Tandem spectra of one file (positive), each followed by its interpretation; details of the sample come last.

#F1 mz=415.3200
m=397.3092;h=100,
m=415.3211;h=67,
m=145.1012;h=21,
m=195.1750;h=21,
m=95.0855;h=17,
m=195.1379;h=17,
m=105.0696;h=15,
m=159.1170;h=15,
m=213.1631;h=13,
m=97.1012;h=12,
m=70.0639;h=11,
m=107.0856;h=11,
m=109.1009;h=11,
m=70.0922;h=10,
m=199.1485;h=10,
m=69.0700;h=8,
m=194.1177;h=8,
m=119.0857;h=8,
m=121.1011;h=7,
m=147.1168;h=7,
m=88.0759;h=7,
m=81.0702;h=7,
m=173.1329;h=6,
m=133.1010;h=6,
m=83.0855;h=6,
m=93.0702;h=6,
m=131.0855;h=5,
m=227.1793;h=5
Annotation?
Precursor loses H2O to 397.3092. By mass alone: 173.1329 C13H17+, 159.1170 C12H15+, 147.1168 C11H15+, 145.1012 C11H13+, 133.1010 C10H13+, 131.0855 C10H11+, 121.1011 C9H13+, 119.0857 C9H11+, 109.1009 C8H13+, 107.0856 C8H11+, 105.0696 C8H9+, 97.1012 C7H13+, 95.0855 C7H11+, 93.0702 C7H9+, 88.0759 C4H10NO+, 83.0855 C6H11+, 81.0702 C6H9+, 69.0700 C5H9+.

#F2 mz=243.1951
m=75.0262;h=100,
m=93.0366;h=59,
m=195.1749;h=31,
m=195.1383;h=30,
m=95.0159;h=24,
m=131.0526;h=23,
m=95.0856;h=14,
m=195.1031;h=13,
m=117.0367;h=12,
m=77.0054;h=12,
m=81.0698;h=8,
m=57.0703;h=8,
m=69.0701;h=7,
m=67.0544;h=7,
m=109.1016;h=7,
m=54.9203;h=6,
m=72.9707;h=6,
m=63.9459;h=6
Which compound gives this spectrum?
By mass alone: 109.1016 C8H13+, 95.0856 C7H11+, 81.0698 C6H9+, 69.0701 C5H9+, 67.0544 C5H7+, 57.0703 C4H9+.

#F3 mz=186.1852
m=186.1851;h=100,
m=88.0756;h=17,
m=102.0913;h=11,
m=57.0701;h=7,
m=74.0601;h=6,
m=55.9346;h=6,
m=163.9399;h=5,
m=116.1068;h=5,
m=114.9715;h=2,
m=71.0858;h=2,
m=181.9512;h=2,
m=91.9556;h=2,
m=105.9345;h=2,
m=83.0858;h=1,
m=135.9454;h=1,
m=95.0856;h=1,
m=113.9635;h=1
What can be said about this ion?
Likely undecanamide, CCCCCCCCCCC(N)=O or a close isomer (C11H23NO, [M+H]+). Class: Fatty Acyls. (p = 0.71).
Possible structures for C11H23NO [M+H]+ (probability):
  0.71 undecanamide, CCCCCCCCCCC(N)=O
  0.29 none of these
Fragment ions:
  m/z 57.0701 C4H9+
  m/z 71.0858 C5H11+
  m/z 74.0601 C3H8NO+
  m/z 83.0858 C6H11+
  m/z 88.0756 C4H10NO+ (loss of C7H14)
  m/z 95.0856 C7H11+ (loss of C4H13NO)
  m/z 102.0913 C5H12NO+ (loss of C6H12)
  m/z 116.1068 C6H14NO+ (loss of C5H10)
  m/z 186.1851 precursor

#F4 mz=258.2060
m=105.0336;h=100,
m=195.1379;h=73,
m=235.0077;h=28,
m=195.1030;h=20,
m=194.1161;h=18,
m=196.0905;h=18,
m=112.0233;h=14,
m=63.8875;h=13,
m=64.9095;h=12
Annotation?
Ion formula probably C14H28NO3+. (p = 0.71).
Possible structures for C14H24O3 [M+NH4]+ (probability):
  0.11 ethyl 6-cyclohexyl-6-oxohexanoate, CCOC(=O)CCCCC(=O)C1CCCCC1
  0.89 none of these
Fragment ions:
  m/z 105.0336 C7H5O+
  m/z 195.1379 C12H19O2+ (loss of C2H9NO)

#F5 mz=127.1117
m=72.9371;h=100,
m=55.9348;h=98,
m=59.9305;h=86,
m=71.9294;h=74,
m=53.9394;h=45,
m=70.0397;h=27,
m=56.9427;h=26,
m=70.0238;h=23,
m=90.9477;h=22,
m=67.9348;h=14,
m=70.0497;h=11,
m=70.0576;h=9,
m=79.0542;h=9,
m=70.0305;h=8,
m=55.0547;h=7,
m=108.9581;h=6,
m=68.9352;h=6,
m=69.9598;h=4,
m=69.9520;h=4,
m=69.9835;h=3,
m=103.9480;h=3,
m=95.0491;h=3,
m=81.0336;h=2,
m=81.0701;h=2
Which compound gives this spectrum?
Ion formula probably C8H15O+. This spectrum alone may not be enough to confirm it. Some main peaks are unassigned, so the spectrum may be mixed.

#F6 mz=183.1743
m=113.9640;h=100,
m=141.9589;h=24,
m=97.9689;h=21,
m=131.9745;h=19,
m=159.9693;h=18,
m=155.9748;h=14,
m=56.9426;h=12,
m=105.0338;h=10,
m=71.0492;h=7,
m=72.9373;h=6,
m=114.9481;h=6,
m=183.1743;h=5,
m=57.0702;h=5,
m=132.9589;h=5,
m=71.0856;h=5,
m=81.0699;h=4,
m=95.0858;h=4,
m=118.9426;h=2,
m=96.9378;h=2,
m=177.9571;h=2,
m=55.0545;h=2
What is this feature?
Ion C12H23O+, likely [M+H]+ of C12H22O; structure open. Some main peaks are unassigned, so the spectrum may be mixed.

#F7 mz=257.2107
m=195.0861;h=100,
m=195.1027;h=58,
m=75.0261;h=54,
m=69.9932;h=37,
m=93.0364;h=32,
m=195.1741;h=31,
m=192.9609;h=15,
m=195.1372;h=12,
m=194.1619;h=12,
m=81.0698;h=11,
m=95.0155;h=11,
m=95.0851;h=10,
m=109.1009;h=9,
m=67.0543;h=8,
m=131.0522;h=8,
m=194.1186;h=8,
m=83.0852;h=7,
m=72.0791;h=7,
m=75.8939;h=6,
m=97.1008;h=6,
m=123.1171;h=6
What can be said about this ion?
By mass alone: 123.1171 C9H15+, 109.1009 C8H13+, 97.1008 C7H13+, 95.0851 C7H11+, 83.0852 C6H11+, 81.0698 C6H9+, 67.0543 C5H7+.

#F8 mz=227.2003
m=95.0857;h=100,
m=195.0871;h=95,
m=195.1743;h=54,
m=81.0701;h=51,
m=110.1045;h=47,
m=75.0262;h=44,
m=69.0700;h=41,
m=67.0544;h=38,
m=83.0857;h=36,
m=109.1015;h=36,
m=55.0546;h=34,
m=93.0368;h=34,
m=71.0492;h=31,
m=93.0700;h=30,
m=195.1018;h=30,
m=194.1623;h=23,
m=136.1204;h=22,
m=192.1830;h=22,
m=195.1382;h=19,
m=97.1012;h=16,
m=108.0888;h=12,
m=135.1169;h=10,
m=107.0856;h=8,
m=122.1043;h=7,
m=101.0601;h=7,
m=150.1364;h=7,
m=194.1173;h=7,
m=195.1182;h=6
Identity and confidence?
Ion C14H27O2+, likely [M+H]+ of C14H26O2; structure open. (p = 0.77).
Fragment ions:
  m/z 55.0546 C4H7+
  m/z 67.0544 C5H7+
  m/z 69.0700 C5H9+
  m/z 71.0492 C4H7O+
  m/z 81.0701 C6H9+
  m/z 83.0857 C6H11+
  m/z 93.0700 C7H9+
  m/z 95.0857 C7H11+
  m/z 97.1012 C7H13+
  m/z 101.0601 C5H9O2+
  m/z 107.0856 C8H11+
  m/z 109.1015 C8H13+
  m/z 195.1743 C13H23O+ (loss of CH4O)

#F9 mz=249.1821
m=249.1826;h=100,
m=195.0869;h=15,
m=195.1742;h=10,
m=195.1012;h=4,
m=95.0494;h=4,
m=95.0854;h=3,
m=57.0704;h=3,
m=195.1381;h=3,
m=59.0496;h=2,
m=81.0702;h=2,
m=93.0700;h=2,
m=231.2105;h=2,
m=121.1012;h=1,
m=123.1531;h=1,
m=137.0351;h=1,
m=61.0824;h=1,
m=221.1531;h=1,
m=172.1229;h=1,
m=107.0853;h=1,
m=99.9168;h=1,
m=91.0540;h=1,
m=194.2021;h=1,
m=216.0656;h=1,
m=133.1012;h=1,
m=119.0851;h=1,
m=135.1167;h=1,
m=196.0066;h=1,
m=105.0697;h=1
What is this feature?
By mass alone: 95.0854 C7H11+, 81.0702 C6H9+, 59.0496 C3H7O+, 57.0704 C4H9+.

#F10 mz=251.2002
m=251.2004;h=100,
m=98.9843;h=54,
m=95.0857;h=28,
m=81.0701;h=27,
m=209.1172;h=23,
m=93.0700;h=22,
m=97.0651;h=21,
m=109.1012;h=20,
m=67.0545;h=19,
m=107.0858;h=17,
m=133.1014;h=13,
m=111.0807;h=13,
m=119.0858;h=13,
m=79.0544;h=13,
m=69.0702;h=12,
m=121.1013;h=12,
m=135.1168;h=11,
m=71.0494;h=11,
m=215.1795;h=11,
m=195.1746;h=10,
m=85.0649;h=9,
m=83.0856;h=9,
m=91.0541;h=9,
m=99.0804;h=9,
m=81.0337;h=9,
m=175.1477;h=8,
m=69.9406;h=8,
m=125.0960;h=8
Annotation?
Ion formula C16H27O2+; adduct and structure open. (p = 1.00).
Fragment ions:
  m/z 67.0545 C5H7+
  m/z 69.0702 C5H9+
  m/z 71.0494 C4H7O+
  m/z 79.0544 C6H7+
  m/z 81.0337 C5H5O+
  m/z 81.0701 C6H9+
  m/z 83.0856 C6H11+
  m/z 85.0649 C5H9O+
  m/z 91.0541 C7H7+
  m/z 93.0700 C7H9+
  m/z 95.0857 C7H11+
  m/z 97.0651 C6H9O+
  m/z 99.0804 C6H11O+
  m/z 107.0858 C8H11+
  m/z 109.1012 C8H13+
  m/z 111.0807 C7H11O+
  m/z 119.0858 C9H11+
  m/z 121.1013 C9H13+
  m/z 125.0960 C8H13O+
  m/z 133.1014 C10H13+
  m/z 135.1168 C10H15+
  m/z 175.1477 C13H19+ (loss of C3H8O2)
  m/z 195.1746 C13H23O+ (loss of C3H4O)
  m/z 215.1795 C16H23+ (loss of 2 H2O)
  m/z 251.2004 precursor

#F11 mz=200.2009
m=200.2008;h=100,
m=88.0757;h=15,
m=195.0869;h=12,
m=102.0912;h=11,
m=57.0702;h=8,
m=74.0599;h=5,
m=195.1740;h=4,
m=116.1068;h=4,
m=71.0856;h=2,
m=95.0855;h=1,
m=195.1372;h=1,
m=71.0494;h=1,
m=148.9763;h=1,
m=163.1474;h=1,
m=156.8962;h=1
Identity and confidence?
Likely Dodecanamide, CCCCCCCCCCCC(N)=O or a close isomer (C12H25NO, [M+H]+). Class: Fatty Acyls. (p = 0.73).
Possible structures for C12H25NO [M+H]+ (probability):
  0.73 Dodecanamide, CCCCCCCCCCCC(N)=O
  0.27 none of these
Fragment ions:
  m/z 57.0702 C4H9+
  m/z 71.0494 C4H7O+
  m/z 71.0856 C5H11+
  m/z 74.0599 C3H8NO+
  m/z 88.0757 C4H10NO+
  m/z 95.0855 C7H11+
  m/z 102.0912 C5H12NO+ (loss of C7H14)
  m/z 116.1068 C6H14NO+ (loss of C6H12)
  m/z 200.2008 precursor

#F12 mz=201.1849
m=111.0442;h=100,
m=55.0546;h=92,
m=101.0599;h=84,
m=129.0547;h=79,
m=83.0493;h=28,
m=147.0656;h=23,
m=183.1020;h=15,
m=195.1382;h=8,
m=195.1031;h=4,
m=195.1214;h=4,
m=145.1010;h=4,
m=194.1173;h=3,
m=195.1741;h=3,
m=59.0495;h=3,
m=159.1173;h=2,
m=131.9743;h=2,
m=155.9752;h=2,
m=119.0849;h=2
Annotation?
Ion C12H25O2+, likely [M+H]+ of C12H24O2; structure open.

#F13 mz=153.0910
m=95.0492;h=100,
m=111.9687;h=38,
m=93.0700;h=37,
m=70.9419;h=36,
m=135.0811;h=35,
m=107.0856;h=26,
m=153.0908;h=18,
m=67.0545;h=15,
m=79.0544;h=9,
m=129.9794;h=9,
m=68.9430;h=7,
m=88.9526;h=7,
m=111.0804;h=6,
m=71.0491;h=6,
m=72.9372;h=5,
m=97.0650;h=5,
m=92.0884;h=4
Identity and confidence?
Ion formula probably C9H13O2+. This spectrum alone may not be enough to confirm it. (p = 0.82).
Fragment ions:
  m/z 67.0545 C5H7+ (loss of C4H6O2)
  m/z 71.0491 C4H7O+ (loss of C5H6O)
  m/z 79.0544 C6H7+ (loss of C3H6O2)
  m/z 93.0700 C7H9+ (loss of C2H4O2)
  m/z 95.0492 C6H7O+ (loss of C3H6O)
  m/z 97.0650 C6H9O+ (loss of C3H4O)
  m/z 107.0856 C8H11+ (loss of CH2O2)
  m/z 111.0804 C7H11O+ (loss of C2H2O)
  m/z 135.0811 C9H11O+ (loss of H2O)
  m/z 153.0908 precursor

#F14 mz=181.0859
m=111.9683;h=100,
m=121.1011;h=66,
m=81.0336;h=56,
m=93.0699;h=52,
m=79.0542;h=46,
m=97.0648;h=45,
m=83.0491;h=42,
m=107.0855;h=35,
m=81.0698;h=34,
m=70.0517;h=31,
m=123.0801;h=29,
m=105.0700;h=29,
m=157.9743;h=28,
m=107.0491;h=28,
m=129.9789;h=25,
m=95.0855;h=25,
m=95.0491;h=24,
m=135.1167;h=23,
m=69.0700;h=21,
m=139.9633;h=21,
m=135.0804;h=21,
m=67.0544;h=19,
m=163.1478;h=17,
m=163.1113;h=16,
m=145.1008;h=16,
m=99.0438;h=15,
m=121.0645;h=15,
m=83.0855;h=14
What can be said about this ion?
Ion formula probably C10H13O3+. This spectrum alone may not be enough to confirm it. (p = 0.84).
Fragment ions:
  m/z 67.0544 C5H7+
  m/z 69.0700 C5H9+
  m/z 79.0542 C6H7+
  m/z 81.0336 C5H5O+
  m/z 81.0698 C6H9+
  m/z 83.0491 C5H7O+ (loss of C5H6O2)
  m/z 83.0855 C6H11+ (loss of C4H2O3)
  m/z 93.0699 C7H9+ (loss of C3H4O3)
  m/z 95.0491 C6H7O+ (loss of C4H6O2)
  m/z 95.0855 C7H11+ (loss of C3H2O3)
  m/z 97.0648 C6H9O+ (loss of C4H4O2)
  m/z 99.0438 C5H7O2+ (loss of C5H6O)
  m/z 105.0700 C8H9+ (loss of C2H4O3)
  m/z 107.0491 C7H7O+ (loss of C3H6O2)
  m/z 107.0855 C8H11+ (loss of C2H2O3)
  m/z 121.0645 C8H9O+ (loss of C2H4O2)
  m/z 123.0801 C8H11O+ (loss of C2H2O2)
  m/z 135.0804 C9H11O+ (loss of CH2O2)

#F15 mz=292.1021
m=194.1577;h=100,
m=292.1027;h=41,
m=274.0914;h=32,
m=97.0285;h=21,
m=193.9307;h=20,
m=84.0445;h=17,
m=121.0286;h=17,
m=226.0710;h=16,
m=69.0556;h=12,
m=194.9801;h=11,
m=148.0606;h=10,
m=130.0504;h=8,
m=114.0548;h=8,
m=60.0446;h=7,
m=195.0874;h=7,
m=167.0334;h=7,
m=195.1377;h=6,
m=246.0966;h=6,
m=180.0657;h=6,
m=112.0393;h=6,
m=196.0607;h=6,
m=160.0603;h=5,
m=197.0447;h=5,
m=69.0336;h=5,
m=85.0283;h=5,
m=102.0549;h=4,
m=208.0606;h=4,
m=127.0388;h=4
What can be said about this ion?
Ion formula probably C11H18NO8+.

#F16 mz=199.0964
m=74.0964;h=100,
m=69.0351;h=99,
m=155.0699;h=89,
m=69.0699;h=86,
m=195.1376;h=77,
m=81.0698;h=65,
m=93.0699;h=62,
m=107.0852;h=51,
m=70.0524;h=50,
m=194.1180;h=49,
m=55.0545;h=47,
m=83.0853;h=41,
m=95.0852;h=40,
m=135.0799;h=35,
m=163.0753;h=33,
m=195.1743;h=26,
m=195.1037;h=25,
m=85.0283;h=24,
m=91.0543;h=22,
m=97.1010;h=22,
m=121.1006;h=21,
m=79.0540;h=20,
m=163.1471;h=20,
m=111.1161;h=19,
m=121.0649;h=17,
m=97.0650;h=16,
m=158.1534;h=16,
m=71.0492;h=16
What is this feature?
Ion formula C10H15O4+; adduct and structure open. (p = 0.98).
Fragment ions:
  m/z 55.0545 C4H7+
  m/z 69.0699 C5H9+
  m/z 71.0492 C4H7O+
  m/z 79.0540 C6H7+
  m/z 81.0698 C6H9+
  m/z 83.0853 C6H11+
  m/z 85.0283 C4H5O2+
  m/z 91.0543 C7H7+
  m/z 93.0699 C7H9+
  m/z 95.0852 C7H11+
  m/z 97.0650 C6H9O+
  m/z 97.1010 C7H13+
  m/z 107.0852 C8H11+ (loss of C2H4O4)
  m/z 111.1161 C8H15+ (loss of C2O4)
  m/z 121.0649 C8H9O+ (loss of C2H6O3)
  m/z 121.1006 C9H13+ (loss of CH2O4)
  m/z 135.0799 C9H11O+ (loss of CH2O2 + H2O)
  m/z 155.0699 C8H11O3+ (loss of C2H4O)
  m/z 163.0753 C10H11O2+ (loss of 2 H2O)

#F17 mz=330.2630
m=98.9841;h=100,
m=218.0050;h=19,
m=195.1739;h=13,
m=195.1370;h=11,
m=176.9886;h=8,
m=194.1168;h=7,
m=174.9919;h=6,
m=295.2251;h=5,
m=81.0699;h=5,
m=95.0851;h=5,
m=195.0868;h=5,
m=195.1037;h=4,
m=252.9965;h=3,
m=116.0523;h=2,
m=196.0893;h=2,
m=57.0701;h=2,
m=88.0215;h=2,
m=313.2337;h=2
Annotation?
Ion formula probably C18H36NO4+. This spectrum alone may not be enough to confirm it. Some main peaks are unassigned, so the spectrum may be mixed.

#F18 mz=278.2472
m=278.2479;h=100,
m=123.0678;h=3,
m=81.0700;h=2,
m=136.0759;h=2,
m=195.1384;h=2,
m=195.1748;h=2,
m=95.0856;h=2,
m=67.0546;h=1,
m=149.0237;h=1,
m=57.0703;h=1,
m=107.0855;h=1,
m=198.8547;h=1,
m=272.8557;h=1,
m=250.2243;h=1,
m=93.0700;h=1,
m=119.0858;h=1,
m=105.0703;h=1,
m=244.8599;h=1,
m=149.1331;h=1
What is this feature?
Ion C18H32NO+, likely [M+H]+ of C18H31NO; structure open. (p = 0.82).
Possible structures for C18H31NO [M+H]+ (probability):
  0.06 CCCCCCCCCCCCc1nc(C)ccc1O (in silico)
  0.04 4-methoxy-N-undecylaniline, CCCCCCCCCCCNc1ccc(OC)cc1
  0.90 none of these
Fragment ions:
  m/z 57.0703 C4H9+
  m/z 67.0546 C5H7+
  m/z 81.0700 C6H9+
  m/z 93.0700 C7H9+
  m/z 95.0856 C7H11+
  m/z 105.0703 C8H9+
  m/z 107.0855 C8H11+
  m/z 119.0858 C9H11+
  m/z 123.0678 C7H9NO+•
  m/z 136.0759 C8H10NO+
  m/z 149.1331 C11H17+
  m/z 195.1748 C13H23O+ (loss of C5H9N)
  m/z 278.2479 precursor

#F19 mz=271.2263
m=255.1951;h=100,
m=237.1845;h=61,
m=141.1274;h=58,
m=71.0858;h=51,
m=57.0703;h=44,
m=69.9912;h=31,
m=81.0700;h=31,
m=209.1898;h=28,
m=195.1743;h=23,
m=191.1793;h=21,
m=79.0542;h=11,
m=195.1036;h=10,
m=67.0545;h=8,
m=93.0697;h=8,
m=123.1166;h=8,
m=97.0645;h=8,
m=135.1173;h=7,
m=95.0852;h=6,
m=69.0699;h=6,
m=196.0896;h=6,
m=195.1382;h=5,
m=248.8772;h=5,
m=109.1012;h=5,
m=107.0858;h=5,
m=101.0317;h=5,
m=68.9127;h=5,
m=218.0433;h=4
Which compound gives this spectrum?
Ion C16H31O3+, likely [M+H]+ of C16H30O3; structure open. (p = 0.77).
Fragment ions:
  m/z 57.0703 C4H9+
  m/z 67.0545 C5H7+
  m/z 69.0699 C5H9+
  m/z 71.0858 C5H11+
  m/z 79.0542 C6H7+
  m/z 81.0700 C6H9+
  m/z 93.0697 C7H9+
  m/z 95.0852 C7H11+
  m/z 97.0645 C6H9O+
  m/z 107.0858 C8H11+
  m/z 109.1012 C8H13+
  m/z 123.1166 C9H15+
  m/z 135.1173 C10H15+
  m/z 141.1274 C9H17O+
  m/z 191.1793 C14H23+ (loss of C2H8O3)
  m/z 195.1743 C13H23O+ (loss of C3H8O2)
  m/z 209.1898 C14H25O+ (loss of C2H6O2)
  m/z 237.1845 C15H25O2+ (loss of CH6O)
  m/z 255.1951 C15H27O3+ (loss of CH4)
